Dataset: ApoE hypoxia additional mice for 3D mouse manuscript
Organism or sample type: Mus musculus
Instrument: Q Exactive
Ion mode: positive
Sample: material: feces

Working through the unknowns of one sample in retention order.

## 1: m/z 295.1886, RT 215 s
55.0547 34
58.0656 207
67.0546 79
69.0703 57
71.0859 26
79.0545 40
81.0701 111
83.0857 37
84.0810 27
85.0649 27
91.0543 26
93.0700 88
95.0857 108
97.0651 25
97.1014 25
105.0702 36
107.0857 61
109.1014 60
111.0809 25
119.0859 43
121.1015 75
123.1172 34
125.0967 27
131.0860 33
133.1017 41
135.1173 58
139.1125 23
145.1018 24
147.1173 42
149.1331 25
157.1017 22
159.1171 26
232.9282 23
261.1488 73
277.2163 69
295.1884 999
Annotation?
Low-mass fragments fit 139.1125 C9H15O+, 125.0967 C8H13O+, 123.1172 C9H15+, 111.0809 C7H11O+, 109.1014 C8H13+, 107.0857 C8H11+, 97.1014 C7H13+, 97.0651 C6H9O+, 95.0857 C7H11+, 93.0700 C7H9+, 91.0543 C7H7+, 85.0649 C5H9O+, 84.0810 C5H10N+, 83.0857 C6H11+, 81.0701 C6H9+, 79.0545 C6H7+, 71.0859 C5H11+, 69.0703 C5H9+, 67.0546 C5H7+, 58.0656 C3H8N+, 55.0547 C4H7+. Formula: undetermined. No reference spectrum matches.

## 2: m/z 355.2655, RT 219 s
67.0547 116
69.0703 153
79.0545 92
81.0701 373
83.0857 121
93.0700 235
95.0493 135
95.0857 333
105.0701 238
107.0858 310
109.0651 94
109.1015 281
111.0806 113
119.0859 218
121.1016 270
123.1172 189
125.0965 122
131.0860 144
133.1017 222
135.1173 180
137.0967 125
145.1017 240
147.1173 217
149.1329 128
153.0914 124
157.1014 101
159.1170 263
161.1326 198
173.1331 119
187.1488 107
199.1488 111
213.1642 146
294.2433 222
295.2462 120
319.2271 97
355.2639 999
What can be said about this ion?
Ion formula probably C24H35O2+.
Peak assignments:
m/z 355.2639 C24H35O2+ precursor
m/z 213.1642 C16H21+ (loss of C8H14O2)
m/z 199.1488 C15H19+ (loss of C9H16O2)
m/z 187.1488 C14H19+ (loss of C10H16O2)
m/z 173.1331 C13H17+ (loss of C11H18O2)
m/z 161.1326 C12H17+ (loss of C12H18O2)
m/z 159.1170 C12H15+ (loss of C12H20O2)
m/z 157.1014 C12H13+ (loss of C12H22O2)
m/z 153.0914 C9H13O2+
m/z 149.1329 C11H17+
m/z 147.1173 C11H15+
m/z 145.1017 C11H13+
m/z 137.0967 C9H13O+
m/z 135.1173 C10H15+
m/z 133.1017 C10H13+
m/z 131.0860 C10H11+
m/z 125.0965 C8H13O+
m/z 123.1172 C9H15+
m/z 121.1016 C9H13+
m/z 119.0859 C9H11+
m/z 111.0806 C7H11O+
m/z 109.1015 C8H13+
m/z 109.0651 C7H9O+
m/z 107.0858 C8H11+
m/z 105.0701 C8H9+
m/z 95.0857 C7H11+
m/z 95.0493 C6H7O+
m/z 93.0700 C7H9+
m/z 83.0857 C6H11+
m/z 81.0701 C6H9+
m/z 79.0545 C6H7+
m/z 69.0703 C5H9+
m/z 67.0547 C5H7+

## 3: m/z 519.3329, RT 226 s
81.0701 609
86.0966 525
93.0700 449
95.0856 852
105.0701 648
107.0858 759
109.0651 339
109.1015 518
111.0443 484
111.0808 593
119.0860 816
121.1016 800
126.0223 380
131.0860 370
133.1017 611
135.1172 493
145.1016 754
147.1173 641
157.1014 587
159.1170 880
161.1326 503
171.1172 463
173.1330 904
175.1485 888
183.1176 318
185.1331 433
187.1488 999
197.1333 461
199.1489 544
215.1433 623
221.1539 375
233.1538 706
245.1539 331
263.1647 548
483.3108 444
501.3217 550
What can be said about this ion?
Precursor loses H2O to 501.3217. Low-mass fragments fit 173.1330 C13H17+, 171.1172 C13H15+, 161.1326 C12H17+, 159.1170 C12H15+, 157.1014 C12H13+, 147.1173 C11H15+, 145.1016 C11H13+, 135.1172 C10H15+, 133.1017 C10H13+, 131.0860 C10H11+, 121.1016 C9H13+, 119.0860 C9H11+, 111.0808 C7H11O+, 111.0443 C6H7O2+, 109.1015 C8H13+, 109.0651 C7H9O+, 107.0858 C8H11+, 105.0701 C8H9+, 95.0856 C7H11+, 93.0700 C7H9+, 86.0966 C5H12N+, 81.0701 C6H9+. Formula: undetermined. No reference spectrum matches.

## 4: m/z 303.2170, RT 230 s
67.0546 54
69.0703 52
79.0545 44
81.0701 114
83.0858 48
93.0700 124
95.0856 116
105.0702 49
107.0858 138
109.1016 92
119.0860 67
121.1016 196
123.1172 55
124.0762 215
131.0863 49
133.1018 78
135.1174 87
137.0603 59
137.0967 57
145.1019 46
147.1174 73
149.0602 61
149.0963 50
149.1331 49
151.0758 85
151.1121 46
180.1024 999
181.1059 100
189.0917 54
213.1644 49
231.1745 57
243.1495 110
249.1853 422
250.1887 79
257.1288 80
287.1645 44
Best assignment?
Ion C16H31O5+, likely [M+H]+ of C16H30O5; structure open.

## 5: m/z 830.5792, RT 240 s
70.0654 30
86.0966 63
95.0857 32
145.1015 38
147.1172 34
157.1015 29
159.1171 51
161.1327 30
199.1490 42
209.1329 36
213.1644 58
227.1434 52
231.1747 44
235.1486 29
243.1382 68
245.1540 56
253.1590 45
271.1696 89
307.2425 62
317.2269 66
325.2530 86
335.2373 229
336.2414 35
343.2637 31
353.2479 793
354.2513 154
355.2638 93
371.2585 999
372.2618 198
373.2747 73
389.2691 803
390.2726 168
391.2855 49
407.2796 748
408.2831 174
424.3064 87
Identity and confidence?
Tentatively 3-alpha-7-beta-12-keto, CC(CCC(=O)O)C1CCC2C3C(O)CC4CC(O)CCC4(C)C3CC(=O)C12C or a related isomer (C24H38O5, [2M+NH4]+). This ion alone may not settle the call.
Peak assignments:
m/z 424.3064 C24H42NO5+
m/z 407.2796 C24H39O5+
m/z 391.2855 C24H39O4+
m/z 389.2691 C24H37O4+
m/z 373.2747 C24H37O3+
m/z 371.2585 C24H35O3+
m/z 355.2638 C24H35O2+
m/z 353.2479 C24H33O2+
m/z 335.2373 C24H31O+
m/z 325.2530 C23H33O+
m/z 317.2269 C24H29+
m/z 307.2425 C23H31+
m/z 271.1696 C18H23O2+
m/z 253.1590 C18H21O+
m/z 245.1540 C16H21O2+
m/z 243.1382 C16H19O2+
m/z 231.1747 C16H23O+
m/z 227.1434 C16H19O+
m/z 213.1644 C16H21+
m/z 199.1490 C15H19+
m/z 159.1171 C12H15+
m/z 86.0966 C5H12N+

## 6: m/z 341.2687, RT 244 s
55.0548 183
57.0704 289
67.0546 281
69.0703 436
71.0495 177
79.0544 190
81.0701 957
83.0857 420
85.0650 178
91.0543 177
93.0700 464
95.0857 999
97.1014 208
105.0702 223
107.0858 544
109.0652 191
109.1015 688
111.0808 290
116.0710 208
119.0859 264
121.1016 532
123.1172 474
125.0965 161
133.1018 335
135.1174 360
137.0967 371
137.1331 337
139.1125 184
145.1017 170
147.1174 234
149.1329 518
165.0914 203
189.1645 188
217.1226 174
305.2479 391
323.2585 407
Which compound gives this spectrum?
Precursor loses H2O to 323.2585, 2 H2O to 305.2479. Low-mass fragments fit 149.1329 C11H17+, 139.1125 C9H15O+, 137.1331 C10H17+, 137.0967 C9H13O+, 135.1174 C10H15+, 133.1018 C10H13+, 125.0965 C8H13O+, 123.1172 C9H15+, 121.1016 C9H13+, 119.0859 C9H11+, 116.0710 C5H10NO2+, 111.0808 C7H11O+, 109.1015 C8H13+, 109.0652 C7H9O+, 107.0858 C8H11+, 105.0702 C8H9+, 97.1014 C7H13+, 95.0857 C7H11+, 93.0700 C7H9+, 91.0543 C7H7+, 85.0650 C5H9O+, 83.0857 C6H11+, 81.0701 C6H9+, 79.0544 C6H7+, 71.0495 C4H7O+, 69.0703 C5H9+, 67.0546 C5H7+, 57.0704 C4H9+, 55.0548 C4H7+. Formula: undetermined. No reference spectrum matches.

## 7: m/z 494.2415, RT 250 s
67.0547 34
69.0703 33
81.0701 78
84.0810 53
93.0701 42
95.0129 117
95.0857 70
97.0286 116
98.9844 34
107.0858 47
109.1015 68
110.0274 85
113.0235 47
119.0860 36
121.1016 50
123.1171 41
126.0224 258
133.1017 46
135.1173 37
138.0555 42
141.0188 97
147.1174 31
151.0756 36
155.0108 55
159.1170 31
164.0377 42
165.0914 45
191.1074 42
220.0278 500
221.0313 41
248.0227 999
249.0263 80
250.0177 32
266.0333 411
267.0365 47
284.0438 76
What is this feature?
Low-mass fragments fit 141.0188 C6H5O4+, 109.1015 C8H13+, 97.0286 C5H5O2+, 95.0857 C7H11+, 95.0129 C5H3O2+, 84.0810 C5H10N+, 81.0701 C6H9+. Formula: undetermined. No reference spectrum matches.

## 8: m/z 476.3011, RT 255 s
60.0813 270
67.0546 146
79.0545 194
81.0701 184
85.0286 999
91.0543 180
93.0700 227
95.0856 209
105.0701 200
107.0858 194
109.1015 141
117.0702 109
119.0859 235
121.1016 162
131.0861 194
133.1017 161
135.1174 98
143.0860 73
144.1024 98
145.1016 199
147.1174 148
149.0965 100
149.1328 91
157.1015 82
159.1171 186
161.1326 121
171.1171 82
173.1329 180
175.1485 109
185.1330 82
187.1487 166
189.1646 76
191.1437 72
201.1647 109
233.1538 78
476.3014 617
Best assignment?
A weak lead: CAR 20:6;O2, C27H41NO6, [M+H]+.
Peak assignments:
m/z 476.3014 C27H42NO6+ precursor
m/z 233.1538 C15H21O2+
m/z 201.1647 C15H21+
m/z 191.1437 C13H19O+
m/z 189.1646 C14H21+
m/z 187.1487 C14H19+
m/z 185.1330 C14H17+
m/z 175.1485 C13H19+
m/z 173.1329 C13H17+
m/z 171.1171 C13H15+
m/z 161.1326 C12H17+
m/z 159.1171 C12H15+
m/z 157.1015 C12H13+
m/z 149.1328 C11H17+
m/z 149.0965 C10H13O+
m/z 147.1174 C11H15+
m/z 145.1016 C11H13+
m/z 144.1024 C7H14NO2+
m/z 143.0860 C11H11+
m/z 135.1174 C10H15+
m/z 133.1017 C10H13+
m/z 131.0861 C10H11+
m/z 121.1016 C9H13+
m/z 119.0859 C9H11+
m/z 117.0702 C9H9+
m/z 109.1015 C8H13+
m/z 107.0858 C8H11+
m/z 105.0701 C8H9+
m/z 95.0856 C7H11+
m/z 93.0700 C7H9+
m/z 91.0543 C7H7+
m/z 85.0286 C4H5O2+
m/z 81.0701 C6H9+
m/z 79.0545 C6H7+
m/z 67.0546 C5H7+
m/z 60.0813 C3H10N+

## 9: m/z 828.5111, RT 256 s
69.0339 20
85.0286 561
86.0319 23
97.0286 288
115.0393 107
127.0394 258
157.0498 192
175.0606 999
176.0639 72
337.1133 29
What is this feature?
Ion C43H74NO14+, likely [M+NH4]+ of C43H70O14; structure open.
Peak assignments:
m/z 175.0606 C7H11O5+
m/z 157.0498 C7H9O4+
m/z 127.0394 C6H7O3+
m/z 115.0393 C5H7O3+
m/z 97.0286 C5H5O2+
m/z 85.0286 C4H5O2+

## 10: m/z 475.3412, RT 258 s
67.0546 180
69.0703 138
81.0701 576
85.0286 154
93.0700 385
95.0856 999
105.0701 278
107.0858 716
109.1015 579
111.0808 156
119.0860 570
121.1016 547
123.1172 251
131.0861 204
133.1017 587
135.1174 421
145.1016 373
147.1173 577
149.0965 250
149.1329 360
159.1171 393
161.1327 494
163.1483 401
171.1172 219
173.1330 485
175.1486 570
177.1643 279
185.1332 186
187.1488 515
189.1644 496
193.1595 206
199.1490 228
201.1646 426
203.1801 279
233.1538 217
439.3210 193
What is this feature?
Ion formula probably C29H47O5+.
Peak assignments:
m/z 439.3210 C29H43O3+ (loss of 2 H2O)
m/z 233.1538 C15H21O2+
m/z 203.1801 C15H23+
m/z 201.1646 C15H21+
m/z 199.1490 C15H19+
m/z 193.1595 C13H21O+
m/z 189.1644 C14H21+
m/z 187.1488 C14H19+
m/z 185.1332 C14H17+
m/z 177.1643 C13H21+
m/z 175.1486 C13H19+
m/z 173.1330 C13H17+
m/z 171.1172 C13H15+
m/z 163.1483 C12H19+
m/z 161.1327 C12H17+
m/z 159.1171 C12H15+
m/z 149.1329 C11H17+
m/z 149.0965 C10H13O+
m/z 147.1173 C11H15+
m/z 145.1016 C11H13+
m/z 135.1174 C10H15+
m/z 133.1017 C10H13+
m/z 131.0861 C10H11+
m/z 123.1172 C9H15+
m/z 121.1016 C9H13+
m/z 119.0860 C9H11+
m/z 111.0808 C7H11O+
m/z 109.1015 C8H13+
m/z 107.0858 C8H11+
m/z 105.0701 C8H9+
m/z 95.0856 C7H11+
m/z 93.0700 C7H9+
m/z 85.0286 C4H5O2+
m/z 81.0701 C6H9+
m/z 69.0703 C5H9+
m/z 67.0546 C5H7+

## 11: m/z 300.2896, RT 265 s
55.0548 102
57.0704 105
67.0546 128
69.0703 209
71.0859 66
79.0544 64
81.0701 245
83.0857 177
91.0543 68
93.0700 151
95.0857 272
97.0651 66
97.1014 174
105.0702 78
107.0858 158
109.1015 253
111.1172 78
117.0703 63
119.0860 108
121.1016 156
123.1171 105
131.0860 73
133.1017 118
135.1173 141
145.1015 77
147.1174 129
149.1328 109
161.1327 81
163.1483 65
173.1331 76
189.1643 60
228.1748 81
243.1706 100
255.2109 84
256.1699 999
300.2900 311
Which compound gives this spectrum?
Composition C18H38NO2+; not identified further. Class: Fatty Acyls.
Peak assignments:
m/z 300.2900 C18H38NO2+ precursor
m/z 163.1483 C12H19+ (loss of C6H19NO2)
m/z 161.1327 C12H17+ (loss of C6H21NO2)
m/z 149.1328 C11H17+ (loss of C7H21NO2)
m/z 147.1174 C11H15+ (loss of C7H23NO2)
m/z 135.1173 C10H15+ (loss of C8H23NO2)
m/z 133.1017 C10H13+ (loss of C8H25NO2)
m/z 123.1171 C9H15+ (loss of C9H23NO2)
m/z 121.1016 C9H13+ (loss of C9H25NO2)
m/z 119.0860 C9H11+ (loss of C9H27NO2)
m/z 111.1172 C8H15+ (loss of C10H23NO2)
m/z 109.1015 C8H13+ (loss of C10H25NO2)
m/z 107.0858 C8H11+ (loss of C10H27NO2)
m/z 105.0702 C8H9+ (loss of C10H29NO2)
m/z 97.1014 C7H13+
m/z 97.0651 C6H9O+
m/z 95.0857 C7H11+
m/z 93.0700 C7H9+
m/z 91.0543 C7H7+
m/z 83.0857 C6H11+
m/z 81.0701 C6H9+
m/z 79.0544 C6H7+
m/z 71.0859 C5H11+
m/z 69.0703 C5H9+
m/z 67.0546 C5H7+
m/z 57.0704 C4H9+
m/z 55.0548 C4H7+

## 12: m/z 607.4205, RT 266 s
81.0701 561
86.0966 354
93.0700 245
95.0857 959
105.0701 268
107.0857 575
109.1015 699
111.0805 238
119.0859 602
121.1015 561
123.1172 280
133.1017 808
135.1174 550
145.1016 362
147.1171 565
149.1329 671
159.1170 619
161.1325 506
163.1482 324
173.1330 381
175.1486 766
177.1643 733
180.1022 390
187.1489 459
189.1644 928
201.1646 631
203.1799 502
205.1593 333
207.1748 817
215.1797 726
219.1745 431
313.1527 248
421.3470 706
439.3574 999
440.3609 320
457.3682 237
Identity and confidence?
Low-mass fragments fit 173.1330 C13H17+, 163.1482 C12H19+, 161.1325 C12H17+, 159.1170 C12H15+, 149.1329 C11H17+, 147.1171 C11H15+, 145.1016 C11H13+, 135.1174 C10H15+, 133.1017 C10H13+, 123.1172 C9H15+, 121.1015 C9H13+, 119.0859 C9H11+, 111.0805 C7H11O+, 109.1015 C8H13+, 107.0857 C8H11+, 105.0701 C8H9+, 95.0857 C7H11+, 93.0700 C7H9+, 86.0966 C5H12N+, 81.0701 C6H9+. Formula: undetermined. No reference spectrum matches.

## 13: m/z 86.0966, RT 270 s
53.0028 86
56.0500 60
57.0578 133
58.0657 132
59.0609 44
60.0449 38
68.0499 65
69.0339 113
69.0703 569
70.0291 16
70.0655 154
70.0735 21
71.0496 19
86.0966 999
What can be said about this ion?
[M+H]+ of C5H11N; best candidate, uncertain: Piperidine, C1CCNCC1.
Chance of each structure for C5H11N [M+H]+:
Piperidine, C1CCNCC1 (66%)
pentan-2-imine, CCCC(C)=N (9%)
none of these (25%)
Peak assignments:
m/z 86.0966 C5H12N+ precursor
m/z 70.0655 C4H8N+ (loss of CH4)
m/z 69.0703 C5H9+ (loss of NH3)
m/z 58.0657 C3H8N+ (loss of C2H4)
m/z 56.0500 C3H6N+ (loss of C2H6)

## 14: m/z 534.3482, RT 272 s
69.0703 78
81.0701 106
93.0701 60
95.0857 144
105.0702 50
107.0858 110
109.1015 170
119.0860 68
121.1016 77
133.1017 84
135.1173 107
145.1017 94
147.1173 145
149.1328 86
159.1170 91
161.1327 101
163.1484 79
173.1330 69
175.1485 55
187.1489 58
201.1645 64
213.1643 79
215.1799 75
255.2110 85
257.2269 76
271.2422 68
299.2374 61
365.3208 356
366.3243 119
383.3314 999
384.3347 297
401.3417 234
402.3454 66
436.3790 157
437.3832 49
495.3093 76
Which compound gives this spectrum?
Ion formula probably C27H52NO7S+. This scan alone may not settle the call.

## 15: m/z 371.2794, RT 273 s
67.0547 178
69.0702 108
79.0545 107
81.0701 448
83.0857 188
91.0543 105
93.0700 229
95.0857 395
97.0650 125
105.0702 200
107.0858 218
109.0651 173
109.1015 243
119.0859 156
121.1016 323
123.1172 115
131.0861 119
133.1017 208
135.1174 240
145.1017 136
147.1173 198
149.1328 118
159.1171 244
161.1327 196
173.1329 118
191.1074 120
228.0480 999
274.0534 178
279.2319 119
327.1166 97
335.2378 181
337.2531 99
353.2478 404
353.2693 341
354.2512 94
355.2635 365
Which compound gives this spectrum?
Ion formula probably C21H39O5+.
Peak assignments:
m/z 353.2693 C21H37O4+ (loss of H2O)
m/z 279.2319 C18H31O2+ (loss of C3H8O3)
m/z 191.1074 C12H15O2+ (loss of C9H24O3)
m/z 173.1329 C13H17+ (loss of C8H22O5)
m/z 161.1327 C12H17+
m/z 159.1171 C12H15+
m/z 149.1328 C11H17+
m/z 147.1173 C11H15+
m/z 145.1017 C11H13+
m/z 135.1174 C10H15+
m/z 133.1017 C10H13+
m/z 131.0861 C10H11+
m/z 123.1172 C9H15+
m/z 121.1016 C9H13+
m/z 119.0859 C9H11+
m/z 109.1015 C8H13+
m/z 109.0651 C7H9O+
m/z 107.0858 C8H11+
m/z 105.0702 C8H9+
m/z 97.0650 C6H9O+
m/z 95.0857 C7H11+
m/z 93.0700 C7H9+
m/z 91.0543 C7H7+
m/z 83.0857 C6H11+
m/z 81.0701 C6H9+
m/z 79.0545 C6H7+
m/z 69.0702 C5H9+
m/z 67.0547 C5H7+

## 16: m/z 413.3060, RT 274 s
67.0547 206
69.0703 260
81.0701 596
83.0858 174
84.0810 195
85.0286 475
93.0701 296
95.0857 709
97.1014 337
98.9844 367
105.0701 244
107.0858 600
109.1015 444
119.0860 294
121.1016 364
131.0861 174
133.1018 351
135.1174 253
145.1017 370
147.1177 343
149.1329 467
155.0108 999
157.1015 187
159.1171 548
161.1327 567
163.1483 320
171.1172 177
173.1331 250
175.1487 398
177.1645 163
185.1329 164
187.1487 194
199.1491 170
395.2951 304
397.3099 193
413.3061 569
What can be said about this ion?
Precursor loses H2O to 395.2951. Low-mass fragments fit 173.1331 C13H17+, 171.1172 C13H15+, 163.1483 C12H19+, 161.1327 C12H17+, 159.1171 C12H15+, 157.1015 C12H13+, 149.1329 C11H17+, 147.1177 C11H15+, 145.1017 C11H13+, 135.1174 C10H15+, 133.1018 C10H13+, 131.0861 C10H11+, 121.1016 C9H13+, 119.0860 C9H11+, 109.1015 C8H13+, 107.0858 C8H11+, 105.0701 C8H9+, 97.1014 C7H13+, 95.0857 C7H11+, 93.0701 C7H9+, 85.0286 C4H5O2+, 84.0810 C5H10N+, 83.0858 C6H11+, 81.0701 C6H9+, 69.0703 C5H9+, 67.0547 C5H7+. Formula: undetermined. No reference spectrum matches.
